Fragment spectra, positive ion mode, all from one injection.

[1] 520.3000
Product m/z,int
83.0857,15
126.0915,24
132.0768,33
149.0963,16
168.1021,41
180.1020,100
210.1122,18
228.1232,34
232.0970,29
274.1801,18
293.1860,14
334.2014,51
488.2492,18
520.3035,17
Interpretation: Low-mass fragments fit 83.0857 C6H11+. No formula scored well. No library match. RT 3.0 min.

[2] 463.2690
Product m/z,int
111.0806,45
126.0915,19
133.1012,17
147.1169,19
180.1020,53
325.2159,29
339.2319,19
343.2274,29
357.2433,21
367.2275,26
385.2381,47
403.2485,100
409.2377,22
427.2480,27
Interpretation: Ion C26H39O7+, likely [M+H]+ of C26H38O7; structure open. RT 2.9 min.
Fragment ions: 427.2480: C26H35O5+; 409.2377: C26H33O4+; 403.2485: C24H35O5+; 385.2381: C24H33O4+; 367.2275: C24H31O3+; 357.2433: C23H33O3+; 343.2274: C22H31O3+; 339.2319: C23H31O2+; 325.2159: C22H29O2+; 147.1169: C11H15+; 133.1012: C10H13+; 111.0806: C7H11O+

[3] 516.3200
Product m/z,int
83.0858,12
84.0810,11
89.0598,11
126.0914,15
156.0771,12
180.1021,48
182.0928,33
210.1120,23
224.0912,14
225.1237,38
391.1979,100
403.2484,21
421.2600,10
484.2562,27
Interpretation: Low-mass fragments fit 89.0598 C4H9O2+, 84.0810 C5H10N+, 83.0858 C6H11+. No formula scored well. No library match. RT 3.0 min.

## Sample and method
Organism or sample type: Homo sapiens
Instrument: Q Exactive
Preparation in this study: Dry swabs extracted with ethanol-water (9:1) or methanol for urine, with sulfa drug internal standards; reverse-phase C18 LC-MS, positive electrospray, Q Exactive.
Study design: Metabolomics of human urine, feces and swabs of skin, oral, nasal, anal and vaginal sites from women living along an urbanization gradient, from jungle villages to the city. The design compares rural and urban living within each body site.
Clinical group: healthy
Extract: ethanol-water (9:1)
Method: C18 positive ESI, Q Exactive
Material: feces
Dataset: Amerindians UrbanizationGradient
